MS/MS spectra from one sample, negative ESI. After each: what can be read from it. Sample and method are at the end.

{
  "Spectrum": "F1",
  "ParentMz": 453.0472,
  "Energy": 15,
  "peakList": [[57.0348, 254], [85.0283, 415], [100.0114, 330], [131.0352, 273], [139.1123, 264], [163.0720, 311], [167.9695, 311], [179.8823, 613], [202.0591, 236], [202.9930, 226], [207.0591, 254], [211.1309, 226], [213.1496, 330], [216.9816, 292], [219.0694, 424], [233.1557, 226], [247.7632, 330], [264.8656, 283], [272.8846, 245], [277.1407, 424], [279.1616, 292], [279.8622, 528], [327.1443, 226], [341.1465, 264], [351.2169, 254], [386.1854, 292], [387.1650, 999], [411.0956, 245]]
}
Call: Formula: undetermined. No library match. Retention time: 6.5 min.

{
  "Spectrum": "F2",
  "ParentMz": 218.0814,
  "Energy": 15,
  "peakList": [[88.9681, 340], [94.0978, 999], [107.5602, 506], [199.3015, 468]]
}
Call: Ion formula probably C12H12NO3-. This scan alone may not settle the call. Much of the strong signal is not assigned to this ion. Retention time: 6.3 min.

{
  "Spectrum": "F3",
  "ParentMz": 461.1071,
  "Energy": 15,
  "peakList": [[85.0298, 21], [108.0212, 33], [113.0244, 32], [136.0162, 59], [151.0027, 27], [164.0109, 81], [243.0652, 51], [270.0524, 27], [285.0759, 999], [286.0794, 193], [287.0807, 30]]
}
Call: Ion C22H21O11-, likely [M-H]- of C22H22O11; structure open. Estimated probability 0.86. Retention time: 6.5 min.
Possible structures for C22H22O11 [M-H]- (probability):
  9% COc1ccc(C2CC(=O)c3c(O)cc(OC4OC(C(=O)O)C(O)C(O)C4O)cc3O2)cc1 (in silico)
  4% Cc1ccc(C2CC(=O)c3c(O)cc(O)cc3O2)cc1OC1OC(C(=O)O)C(O)C(O)C1O
  87% none of these
Peaks:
  285.0759 = C16H13O5-
  243.0652 = C14H11O4-

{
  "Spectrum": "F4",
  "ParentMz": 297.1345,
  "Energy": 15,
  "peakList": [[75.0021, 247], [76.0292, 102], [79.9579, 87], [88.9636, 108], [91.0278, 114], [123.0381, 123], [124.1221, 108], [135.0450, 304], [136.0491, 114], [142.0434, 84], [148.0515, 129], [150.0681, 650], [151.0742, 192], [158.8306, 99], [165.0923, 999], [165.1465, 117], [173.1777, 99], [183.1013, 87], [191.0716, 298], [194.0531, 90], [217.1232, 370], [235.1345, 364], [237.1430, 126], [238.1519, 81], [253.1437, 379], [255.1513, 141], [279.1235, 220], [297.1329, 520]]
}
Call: Ion formula probably C15H21O6-. Estimated probability 0.71. Retention time: 6.1 min.
Peaks:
  297.1329 = C15H21O6- (precursor)
  279.1235 = C15H19O5-
  253.1437 = C14H21O4-
  235.1345 = C14H19O3-
  217.1232 = C14H17O2-
  191.0716 = C11H11O3-
  183.1013 = C10H15O3-
  165.0923 = C10H13O2-
  135.0450 = C8H7O2-

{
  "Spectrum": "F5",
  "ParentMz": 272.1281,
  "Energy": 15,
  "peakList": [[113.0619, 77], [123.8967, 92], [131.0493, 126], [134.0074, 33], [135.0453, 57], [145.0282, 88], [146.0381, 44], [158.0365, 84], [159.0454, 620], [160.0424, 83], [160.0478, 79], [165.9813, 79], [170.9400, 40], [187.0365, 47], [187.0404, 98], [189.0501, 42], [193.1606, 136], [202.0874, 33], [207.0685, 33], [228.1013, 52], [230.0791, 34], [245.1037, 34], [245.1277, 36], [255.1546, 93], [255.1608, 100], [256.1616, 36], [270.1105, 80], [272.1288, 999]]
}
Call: Ion formula probably C16H18NO3-. Estimated probability 0.57. Retention time: 6.5 min.
Peaks:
  272.1288 = C16H18NO3- (precursor)
  228.1013 = C14H14NO2-
  202.0874 = C12H12NO2-
  187.0404 = C11H7O3-
  159.0454 = C10H7O2-
  145.0282 = C9H5O2-
  135.0453 = C8H7O2-
  131.0493 = C9H7O-
  113.0619 = C6H9O2-

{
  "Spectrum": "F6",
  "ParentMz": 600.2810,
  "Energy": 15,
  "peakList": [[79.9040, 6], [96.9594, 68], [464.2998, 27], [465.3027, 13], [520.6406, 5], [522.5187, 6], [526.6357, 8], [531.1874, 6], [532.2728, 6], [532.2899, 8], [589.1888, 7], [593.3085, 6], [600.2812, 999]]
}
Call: Formula candidates: C33H46NO5S2- 0.32. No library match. Retention time: 6.2 min.

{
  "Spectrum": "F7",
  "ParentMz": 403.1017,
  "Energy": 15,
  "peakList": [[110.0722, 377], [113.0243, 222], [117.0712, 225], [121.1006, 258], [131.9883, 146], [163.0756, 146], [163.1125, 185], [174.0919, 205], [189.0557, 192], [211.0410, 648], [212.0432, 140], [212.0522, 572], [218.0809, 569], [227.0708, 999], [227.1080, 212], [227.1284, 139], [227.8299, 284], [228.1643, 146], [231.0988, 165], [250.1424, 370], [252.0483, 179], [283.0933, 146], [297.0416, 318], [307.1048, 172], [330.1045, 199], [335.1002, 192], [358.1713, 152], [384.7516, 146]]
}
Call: Ion formula probably C20H19O9-. This scan alone may not settle the call. Retention time: 6.2 min.

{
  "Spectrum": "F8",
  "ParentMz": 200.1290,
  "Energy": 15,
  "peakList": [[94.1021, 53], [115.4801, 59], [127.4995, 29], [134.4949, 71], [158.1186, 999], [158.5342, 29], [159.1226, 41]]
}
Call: Ion C10H18NO3-, likely [M-H]- of C10H19NO3; structure open. Estimated probability 0.86. Retention time: 6.5 min.
Possible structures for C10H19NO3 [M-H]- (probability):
  26% N-Acetylaminooctanoic acid, CCCCCCC(NC(C)=O)C(=O)O
  20% 2-acetamido-6-methylheptanoic acid, CC(=O)NC(CCCC(C)C)C(=O)O
  54% none of these
Peaks:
  158.1186 = C8H16NO2-

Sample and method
Instrument: Waters SYNAPT G2-S
